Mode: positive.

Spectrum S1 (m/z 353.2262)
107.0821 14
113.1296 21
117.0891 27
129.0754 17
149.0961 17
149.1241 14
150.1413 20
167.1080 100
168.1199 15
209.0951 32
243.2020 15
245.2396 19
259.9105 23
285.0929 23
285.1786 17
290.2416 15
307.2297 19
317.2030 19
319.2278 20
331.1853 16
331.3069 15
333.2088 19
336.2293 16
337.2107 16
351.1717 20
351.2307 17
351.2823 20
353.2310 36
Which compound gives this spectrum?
Ion formula probably C22H29N2O2+. This scan alone may not settle the call. Some main peaks are unassigned, so the spectrum may be mixed. Eluted at 5.3 min.

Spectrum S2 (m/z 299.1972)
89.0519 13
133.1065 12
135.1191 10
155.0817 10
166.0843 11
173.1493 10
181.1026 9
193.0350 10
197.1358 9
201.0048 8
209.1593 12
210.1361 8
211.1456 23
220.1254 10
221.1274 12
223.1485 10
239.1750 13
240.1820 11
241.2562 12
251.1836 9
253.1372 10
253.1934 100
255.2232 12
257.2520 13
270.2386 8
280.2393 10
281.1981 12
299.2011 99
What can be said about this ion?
Ion formula C20H27O2+; adduct and structure open. This scan alone may not settle the call. Eluted at 5.4 min.

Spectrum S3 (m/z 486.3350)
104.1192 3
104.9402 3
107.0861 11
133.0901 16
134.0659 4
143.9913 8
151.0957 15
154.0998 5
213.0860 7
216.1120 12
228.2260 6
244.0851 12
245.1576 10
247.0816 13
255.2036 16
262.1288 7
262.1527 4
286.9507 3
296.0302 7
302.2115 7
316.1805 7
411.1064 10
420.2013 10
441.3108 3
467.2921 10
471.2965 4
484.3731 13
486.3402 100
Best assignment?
Ion formula probably C24H49NNaO7+. Another ion of the same compound would help confirm this. Eluted at 5.4 min.

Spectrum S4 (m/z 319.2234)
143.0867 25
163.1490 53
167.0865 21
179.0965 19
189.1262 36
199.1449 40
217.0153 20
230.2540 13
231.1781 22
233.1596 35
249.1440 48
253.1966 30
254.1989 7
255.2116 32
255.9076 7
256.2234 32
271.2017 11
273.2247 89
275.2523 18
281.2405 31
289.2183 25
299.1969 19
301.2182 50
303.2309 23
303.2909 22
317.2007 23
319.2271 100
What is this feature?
Ion formula C20H31O3+; adduct and structure open. This scan alone may not settle the call. Eluted at 5.5 min.

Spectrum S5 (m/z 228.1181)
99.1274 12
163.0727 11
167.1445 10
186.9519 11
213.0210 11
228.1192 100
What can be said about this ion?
Ion formula C9H19NNaO4+; adduct and structure open. Another ion of the same compound would help confirm this. Eluted at 5.5 min.

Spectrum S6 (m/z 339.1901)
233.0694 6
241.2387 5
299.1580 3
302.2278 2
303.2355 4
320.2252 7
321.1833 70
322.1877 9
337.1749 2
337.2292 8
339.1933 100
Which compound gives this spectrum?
Likely formula C20H28O3 ([M+Na]+, ion C20H28NaO3+). This scan alone may not settle the call. Eluted at 5.6 min.
Chance of each structure for C20H28O3 [M+Na]+: 0.16 CC(C)(O)c1ccc2c(c1)CCC1C(C)(C(=O)O)CCCC21C | 0.08 CC(C)c1ccc2c(c1)C(O)CC1C(C)(C(=O)O)CCCC21C | 0.76 none of these
Peak formulas, by exact mass: 339.1933 C20H28NaO3+ precursor | 321.1833 C20H26NaO2+ loss of H2O | 299.1580 C17H24NaO3+ loss of C3H4

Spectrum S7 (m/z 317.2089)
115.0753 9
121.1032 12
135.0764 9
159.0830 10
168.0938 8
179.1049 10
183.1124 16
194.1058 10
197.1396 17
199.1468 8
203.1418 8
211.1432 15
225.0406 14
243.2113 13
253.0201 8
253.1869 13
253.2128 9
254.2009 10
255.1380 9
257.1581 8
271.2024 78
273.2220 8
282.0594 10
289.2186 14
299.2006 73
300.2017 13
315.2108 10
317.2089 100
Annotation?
Likely formula C20H28O3 ([M+H]+, ion C20H29O3+). Eluted at 5.6 min.
Chance of each structure for C20H28O3 [M+H]+: 0.14 C=C1C(=O)C23CCC4C(C)(C(=O)O)CCCC4(C)C2CCC1C3 | 0.86 none of these
Peak formulas, by exact mass: 317.2089 C20H29O3+ precursor | 299.2006 C20H27O2+ loss of H2O | 289.2186 C19H29O2+ loss of CO | 273.2220 C19H29O+ loss of CO2 | 271.2024 C19H27O+ loss of CH2O2 | 255.1380 C17H19O2+ loss of C3H10O | 243.2113 C18H27+ loss of C2H2O3 | 203.1418 C14H19O+ | 199.1468 C15H19+ | 179.1049 C11H15O2+ | 115.0753 C6H11O2+

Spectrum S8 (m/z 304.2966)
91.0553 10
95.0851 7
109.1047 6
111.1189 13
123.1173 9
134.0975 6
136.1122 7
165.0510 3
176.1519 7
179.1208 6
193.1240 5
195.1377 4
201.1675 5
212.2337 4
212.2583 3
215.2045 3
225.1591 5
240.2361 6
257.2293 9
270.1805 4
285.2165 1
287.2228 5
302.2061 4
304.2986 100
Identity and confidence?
Ion formula probably C21H38N+. This scan alone may not settle the call. Eluted at 5.6 min.

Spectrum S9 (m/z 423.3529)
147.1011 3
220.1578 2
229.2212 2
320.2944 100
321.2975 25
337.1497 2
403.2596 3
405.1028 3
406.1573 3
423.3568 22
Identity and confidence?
Tentatively CCCCCC=CCC=CCCCCCCCC(=O)NCCC[N+](C)(C)CC(=O)[O-] or a related isomer (C25H46N2O3, [M+H]+). This scan alone may not settle the call. Eluted at 5.6 min.
Chance of each structure for C25H46N2O3 [M+H]+: 0.59 CCCCCC=CCC=CCCCCCCCC(=O)NCCC[N+](C)(C)CC(=O)[O-] | 0.41 none of these
Peak formulas, by exact mass: 423.3568 C25H47N2O3+ precursor | 320.2944 C21H38NO+

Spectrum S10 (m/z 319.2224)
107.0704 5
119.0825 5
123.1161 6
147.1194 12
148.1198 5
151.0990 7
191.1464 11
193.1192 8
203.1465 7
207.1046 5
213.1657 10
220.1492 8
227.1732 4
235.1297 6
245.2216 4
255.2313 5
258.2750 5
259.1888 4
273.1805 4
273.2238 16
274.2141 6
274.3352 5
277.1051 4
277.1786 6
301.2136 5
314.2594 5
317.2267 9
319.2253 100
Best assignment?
Ion formula probably C20H31O3+. This scan alone may not settle the call. Eluted at 5.7 min.

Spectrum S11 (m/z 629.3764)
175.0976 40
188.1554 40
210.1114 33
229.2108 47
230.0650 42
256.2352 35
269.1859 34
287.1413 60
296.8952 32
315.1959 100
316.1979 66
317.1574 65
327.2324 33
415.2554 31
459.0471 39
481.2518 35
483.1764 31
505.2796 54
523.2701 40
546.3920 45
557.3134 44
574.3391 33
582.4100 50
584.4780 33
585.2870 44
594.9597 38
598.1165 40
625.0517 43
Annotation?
Ion formula C40H53O6+; adduct and structure open. This scan alone may not settle the call. Some main peaks are unassigned, so the spectrum may be mixed. Eluted at 5.7 min.

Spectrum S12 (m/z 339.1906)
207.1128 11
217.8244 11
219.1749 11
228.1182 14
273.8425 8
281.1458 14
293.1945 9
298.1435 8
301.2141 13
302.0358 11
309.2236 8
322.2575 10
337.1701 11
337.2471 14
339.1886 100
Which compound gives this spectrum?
Ion formula C20H28NaO3+; adduct and structure open. Another ion of the same compound would help confirm this. Eluted at 5.8 min.

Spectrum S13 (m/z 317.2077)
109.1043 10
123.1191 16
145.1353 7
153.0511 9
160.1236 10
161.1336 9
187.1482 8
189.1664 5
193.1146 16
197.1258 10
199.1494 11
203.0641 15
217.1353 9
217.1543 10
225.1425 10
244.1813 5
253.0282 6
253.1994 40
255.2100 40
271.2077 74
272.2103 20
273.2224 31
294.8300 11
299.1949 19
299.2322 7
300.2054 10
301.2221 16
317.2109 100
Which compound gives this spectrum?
Ion formula C20H29O3+; adduct and structure open. This scan alone may not settle the call. Eluted at 5.8 min.

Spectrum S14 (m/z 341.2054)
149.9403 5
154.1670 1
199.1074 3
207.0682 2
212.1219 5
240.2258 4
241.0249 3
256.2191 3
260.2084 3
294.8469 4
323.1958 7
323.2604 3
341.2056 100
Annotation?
Ion formula probably C20H30NaO3+. This scan alone may not settle the call. Eluted at 5.8 min.

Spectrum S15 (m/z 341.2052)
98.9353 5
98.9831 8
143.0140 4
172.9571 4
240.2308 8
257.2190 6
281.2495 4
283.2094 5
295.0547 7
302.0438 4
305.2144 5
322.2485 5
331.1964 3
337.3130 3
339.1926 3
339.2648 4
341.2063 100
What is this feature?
Ion formula probably C20H30NaO3+. This scan alone may not settle the call. Eluted at 5.9 min.

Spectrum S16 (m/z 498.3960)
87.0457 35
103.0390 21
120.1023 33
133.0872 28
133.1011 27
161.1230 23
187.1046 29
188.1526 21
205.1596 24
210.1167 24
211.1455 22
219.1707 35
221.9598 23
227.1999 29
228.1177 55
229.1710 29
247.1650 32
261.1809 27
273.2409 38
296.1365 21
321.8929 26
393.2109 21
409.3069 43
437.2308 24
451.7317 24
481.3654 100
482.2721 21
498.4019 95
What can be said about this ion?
Losses from the precursor: NH3 to 481.3654. By mass alone: 120.1023 C5H14NO2+, 87.0457 C4H7O2+. No formula scored well. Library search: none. Eluted at 5.9 min.

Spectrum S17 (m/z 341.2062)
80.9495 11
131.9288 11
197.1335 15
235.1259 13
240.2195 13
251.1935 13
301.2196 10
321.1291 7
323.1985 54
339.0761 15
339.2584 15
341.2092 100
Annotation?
Ion formula C20H30NaO3+; adduct and structure open. Another ion of the same compound would help confirm this. Eluted at 5.9 min.

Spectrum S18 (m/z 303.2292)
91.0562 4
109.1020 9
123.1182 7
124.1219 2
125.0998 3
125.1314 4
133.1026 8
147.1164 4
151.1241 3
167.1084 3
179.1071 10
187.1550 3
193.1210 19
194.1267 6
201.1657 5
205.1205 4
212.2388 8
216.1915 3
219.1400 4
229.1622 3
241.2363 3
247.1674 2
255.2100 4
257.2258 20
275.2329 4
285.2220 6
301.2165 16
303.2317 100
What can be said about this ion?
Ion formula C20H31O2+; adduct and structure open. This scan alone may not settle the call. Eluted at 5.9 min.
Chance of each structure for C20H30O2 [M+H]+: 0.07 C=CC1(C)C=C2CCC3C(C)(C(=O)O)CCCC3(C)C2CC1 | 0.03 (5xi,9xi,13alpha)-Pimara-7,15-dien-18-oic acid, C=CC1(C)CCC2C(=CCC3C(C)(C(=O)O)CCCC23C)C1 | 0.90 none of these
Peak formulas, by exact mass: 303.2317 C20H31O2+ precursor | 285.2220 C20H29O+ loss of H2O | 257.2258 C19H29+ loss of CH2O2 | 255.2100 C19H27+ loss of CH4O2 | 247.1674 C16H23O2+ loss of C4H8 | 219.1400 C14H19O2+ loss of C6H12 | 205.1205 C13H17O2+ loss of C7H14 | 201.1657 C15H21+ | 193.1210 C12H17O2+ | 179.1071 C11H15O2+ | 147.1164 C11H15+ | 133.1026 C10H13+ | 125.1314 C9H17+ | 123.1182 C9H15+ | 109.1020 C8H13+

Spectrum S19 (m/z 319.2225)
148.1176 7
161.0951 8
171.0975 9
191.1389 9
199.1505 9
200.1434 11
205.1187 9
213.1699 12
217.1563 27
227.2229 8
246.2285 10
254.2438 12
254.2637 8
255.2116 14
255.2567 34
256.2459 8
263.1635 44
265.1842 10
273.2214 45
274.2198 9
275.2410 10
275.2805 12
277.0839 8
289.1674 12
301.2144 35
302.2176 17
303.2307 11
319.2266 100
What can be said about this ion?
Ion formula probably C20H31O3+. This scan alone may not settle the call. Eluted at 6.1 min.

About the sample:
Organism: Homo sapiens
MS platform: maXis
Preparation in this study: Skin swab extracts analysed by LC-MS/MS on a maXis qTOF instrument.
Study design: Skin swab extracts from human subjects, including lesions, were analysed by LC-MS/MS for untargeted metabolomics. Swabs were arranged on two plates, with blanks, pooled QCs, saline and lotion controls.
Sample metadata: material: skin swab extract
Data set: skin swabs
Accession: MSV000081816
